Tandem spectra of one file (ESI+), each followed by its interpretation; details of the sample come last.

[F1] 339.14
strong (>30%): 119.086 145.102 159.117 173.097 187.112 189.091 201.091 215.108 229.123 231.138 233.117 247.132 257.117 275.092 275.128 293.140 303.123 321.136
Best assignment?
Probably not a sample metabolite as such: calcium adduct ion, CaC17H28O2Cl+. Observed at 4.4 min.

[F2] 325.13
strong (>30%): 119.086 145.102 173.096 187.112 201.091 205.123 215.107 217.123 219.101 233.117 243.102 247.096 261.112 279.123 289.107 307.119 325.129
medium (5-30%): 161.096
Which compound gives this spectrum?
Low-mass fragments fit 119.086 C9H11+. Formula: undetermined. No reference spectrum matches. Observed at 4.4 min.

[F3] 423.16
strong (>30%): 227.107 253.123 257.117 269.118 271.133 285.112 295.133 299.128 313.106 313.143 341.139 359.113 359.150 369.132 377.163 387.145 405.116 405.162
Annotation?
Formula: undetermined. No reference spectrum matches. Observed at 4.4 min.

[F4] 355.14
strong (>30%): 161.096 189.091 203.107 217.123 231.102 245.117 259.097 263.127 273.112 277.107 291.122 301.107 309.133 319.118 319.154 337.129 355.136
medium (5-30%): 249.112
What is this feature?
Formula: undetermined. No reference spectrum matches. Observed at 4.4 min.

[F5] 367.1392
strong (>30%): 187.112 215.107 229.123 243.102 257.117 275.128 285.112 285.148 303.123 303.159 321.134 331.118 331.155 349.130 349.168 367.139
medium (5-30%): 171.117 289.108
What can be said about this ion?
Low-mass fragments fit 171.117 C13H15+. Formula: undetermined. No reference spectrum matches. Observed at 4.5 min.

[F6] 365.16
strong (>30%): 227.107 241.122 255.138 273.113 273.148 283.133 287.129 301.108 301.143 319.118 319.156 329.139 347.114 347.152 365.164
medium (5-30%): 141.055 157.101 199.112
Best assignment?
Low-mass fragments fit 141.055 C7H9O3+. Formula: undetermined. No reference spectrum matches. Observed at 4.5 min.

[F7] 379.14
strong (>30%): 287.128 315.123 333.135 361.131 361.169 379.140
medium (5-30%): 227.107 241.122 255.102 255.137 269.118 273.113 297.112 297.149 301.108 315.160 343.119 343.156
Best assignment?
Formula: undetermined. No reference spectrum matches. Observed at 4.5 min.

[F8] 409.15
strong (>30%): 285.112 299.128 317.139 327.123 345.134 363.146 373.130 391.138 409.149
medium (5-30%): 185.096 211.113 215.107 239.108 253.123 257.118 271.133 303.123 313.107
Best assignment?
Formula: undetermined. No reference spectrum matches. Observed at 4.5 min.

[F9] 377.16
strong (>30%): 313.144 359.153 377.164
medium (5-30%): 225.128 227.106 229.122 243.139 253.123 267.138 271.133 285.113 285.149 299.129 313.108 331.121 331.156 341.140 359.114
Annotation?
Formula: undetermined. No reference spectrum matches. Observed at 4.6 min.

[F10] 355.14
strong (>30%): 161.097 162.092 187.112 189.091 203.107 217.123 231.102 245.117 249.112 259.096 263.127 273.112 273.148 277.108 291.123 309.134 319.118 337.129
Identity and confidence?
Formula: undetermined. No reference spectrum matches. Observed at 4.6 min.

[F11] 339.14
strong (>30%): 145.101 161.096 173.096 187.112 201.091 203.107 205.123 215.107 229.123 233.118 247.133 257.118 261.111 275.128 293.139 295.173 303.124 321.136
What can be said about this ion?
Probably not a sample metabolite as such: calcium adduct ion, CaC17H28O2Cl+. Observed at 4.6 min.

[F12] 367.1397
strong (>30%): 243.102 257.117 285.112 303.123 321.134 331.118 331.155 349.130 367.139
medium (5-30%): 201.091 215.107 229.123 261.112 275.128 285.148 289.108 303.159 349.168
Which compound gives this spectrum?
Formula: undetermined. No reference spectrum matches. Observed at 4.6 min.

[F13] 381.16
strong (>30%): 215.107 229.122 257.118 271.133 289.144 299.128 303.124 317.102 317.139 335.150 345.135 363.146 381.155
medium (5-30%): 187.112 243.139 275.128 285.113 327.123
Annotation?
Probably not a sample metabolite as such: calcium adduct ion, CaC13H31N3O5S+. Observed at 4.6 min.

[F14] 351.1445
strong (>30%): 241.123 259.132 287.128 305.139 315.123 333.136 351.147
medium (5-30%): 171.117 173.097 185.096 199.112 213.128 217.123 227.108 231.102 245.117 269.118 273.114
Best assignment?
Low-mass fragments fit 171.117 C13H15+. Formula: undetermined. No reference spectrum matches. Observed at 4.6 min.

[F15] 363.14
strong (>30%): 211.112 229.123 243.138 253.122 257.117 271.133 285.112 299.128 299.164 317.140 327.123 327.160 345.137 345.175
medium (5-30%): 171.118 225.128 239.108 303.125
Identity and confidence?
Low-mass fragments fit 171.118 C13H15+. Formula: undetermined. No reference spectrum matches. Observed at 4.6 min.

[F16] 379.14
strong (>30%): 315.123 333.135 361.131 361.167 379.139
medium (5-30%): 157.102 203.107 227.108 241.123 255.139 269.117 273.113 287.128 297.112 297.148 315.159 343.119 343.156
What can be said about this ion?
Formula: undetermined. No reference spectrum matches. Observed at 4.6 min.

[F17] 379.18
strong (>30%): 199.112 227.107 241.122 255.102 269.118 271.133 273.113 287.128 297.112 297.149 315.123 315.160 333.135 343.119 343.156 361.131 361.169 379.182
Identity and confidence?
Formula: undetermined. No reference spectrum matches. Observed at 4.7 min.

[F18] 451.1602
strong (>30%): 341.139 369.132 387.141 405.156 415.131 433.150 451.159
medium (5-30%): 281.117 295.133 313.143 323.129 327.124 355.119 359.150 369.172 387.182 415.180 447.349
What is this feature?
Formula: undetermined. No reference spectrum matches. Observed at 4.7 min.

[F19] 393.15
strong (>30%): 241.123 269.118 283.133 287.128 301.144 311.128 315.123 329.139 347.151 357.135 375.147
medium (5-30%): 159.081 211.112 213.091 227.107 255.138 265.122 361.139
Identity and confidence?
Probably not a sample metabolite as such: calcium adduct ion, CaC15H31NO6S+. Observed at 4.7 min.

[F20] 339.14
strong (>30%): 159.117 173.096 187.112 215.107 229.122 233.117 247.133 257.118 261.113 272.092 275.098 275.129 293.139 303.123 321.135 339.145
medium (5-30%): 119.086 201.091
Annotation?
Probably not a sample metabolite as such: calcium adduct ion, CaC17H28O2Cl+. Observed at 4.7 min.

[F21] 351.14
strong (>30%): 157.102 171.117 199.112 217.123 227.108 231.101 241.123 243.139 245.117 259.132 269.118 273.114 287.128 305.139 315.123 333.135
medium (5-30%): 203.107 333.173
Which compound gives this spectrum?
Low-mass fragments fit 171.117 C13H15+. Formula: undetermined. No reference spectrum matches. Observed at 4.7 min.

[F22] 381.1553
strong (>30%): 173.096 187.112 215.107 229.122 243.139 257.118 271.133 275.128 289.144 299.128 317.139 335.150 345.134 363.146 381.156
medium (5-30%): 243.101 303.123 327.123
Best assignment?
Formula: undetermined. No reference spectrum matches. Observed at 4.7 min.

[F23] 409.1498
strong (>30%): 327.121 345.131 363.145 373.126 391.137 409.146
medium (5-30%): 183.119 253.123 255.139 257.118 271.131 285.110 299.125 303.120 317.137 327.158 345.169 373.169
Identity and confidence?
Formula: undetermined. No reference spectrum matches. Observed at 4.7 min.

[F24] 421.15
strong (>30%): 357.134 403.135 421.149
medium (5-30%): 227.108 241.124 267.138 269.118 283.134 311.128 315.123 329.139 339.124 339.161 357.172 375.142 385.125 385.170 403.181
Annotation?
Formula: undetermined. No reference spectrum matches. Observed at 4.8 min.

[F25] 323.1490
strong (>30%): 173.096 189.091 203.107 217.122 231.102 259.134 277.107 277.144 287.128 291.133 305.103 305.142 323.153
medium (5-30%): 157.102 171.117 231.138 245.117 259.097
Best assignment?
Low-mass fragments fit 171.117 C13H15+. Formula: undetermined. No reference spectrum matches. Observed at 4.8 min.

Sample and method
Source given for the study: environmental samples
MS platform: Q Exactive
Run details: method: C18 reverse phase, positive ESI, Q Exactive; material: seawater dissolved organic matter; latitude and longitude as deposited: 34.85 N, 121.45 W; extract: PPL solid-phase extraction, methanol elution
Title: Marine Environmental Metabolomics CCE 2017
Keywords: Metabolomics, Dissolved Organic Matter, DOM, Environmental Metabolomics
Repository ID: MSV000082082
